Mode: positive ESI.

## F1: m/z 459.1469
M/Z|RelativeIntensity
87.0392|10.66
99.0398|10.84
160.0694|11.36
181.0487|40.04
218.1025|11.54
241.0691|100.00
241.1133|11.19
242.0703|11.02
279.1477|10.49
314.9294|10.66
Ion formula probably C18H28NaO12+. This scan alone may not settle the call. RT = 3.9 min

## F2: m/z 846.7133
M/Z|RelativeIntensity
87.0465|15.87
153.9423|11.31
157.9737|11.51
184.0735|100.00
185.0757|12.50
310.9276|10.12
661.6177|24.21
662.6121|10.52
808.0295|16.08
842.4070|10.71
A weak lead: PC O-40:2, C48H94NO7P, [M+NH4]+. The selected precursor is its M+1 isotope peak. RT = 8.6 min

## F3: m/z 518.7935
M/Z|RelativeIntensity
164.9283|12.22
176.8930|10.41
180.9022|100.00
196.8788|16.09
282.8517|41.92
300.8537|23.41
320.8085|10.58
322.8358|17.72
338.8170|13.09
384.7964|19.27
Likely inorganic or metal-containing ion. RT = 0.3 min

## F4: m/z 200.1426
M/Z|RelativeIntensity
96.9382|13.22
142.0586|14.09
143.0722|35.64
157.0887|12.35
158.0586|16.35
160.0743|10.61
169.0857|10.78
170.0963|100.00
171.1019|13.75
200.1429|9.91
C14H18N+; most likely C14H17N as [M+H]+. No structure assigned. RT = 3.9 min.
Assigned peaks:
  200.1429 C14H18N+ precursor
  170.0963 C12H12N+ (C2H6 lost)

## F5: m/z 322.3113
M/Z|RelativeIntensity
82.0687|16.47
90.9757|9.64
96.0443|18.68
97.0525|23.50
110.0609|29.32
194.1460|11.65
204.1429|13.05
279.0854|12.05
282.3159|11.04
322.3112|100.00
By mass alone: 110.0609 C6H8NO+. Tentative formulas, best first: C21H40NO+, score 0.48. RT = 11.0 min

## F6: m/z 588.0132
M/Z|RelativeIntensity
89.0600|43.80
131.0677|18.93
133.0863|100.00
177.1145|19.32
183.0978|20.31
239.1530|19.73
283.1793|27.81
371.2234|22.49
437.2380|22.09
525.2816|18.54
By mass alone: 89.0600 C4H9O2+. Possible markers: 89.0600 (polyethylene glycol unit). RT = 4.3 min

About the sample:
Species named by the depositors: Homo sapiens
Acquired on: maXis
Preparation in this study: Isolates cultured in artificial sputum medium in multiwell plates, extracted and analysed by LC-MS/MS on a maXis qTOF.
This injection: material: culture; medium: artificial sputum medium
Dataset: CF Strains ASM Media
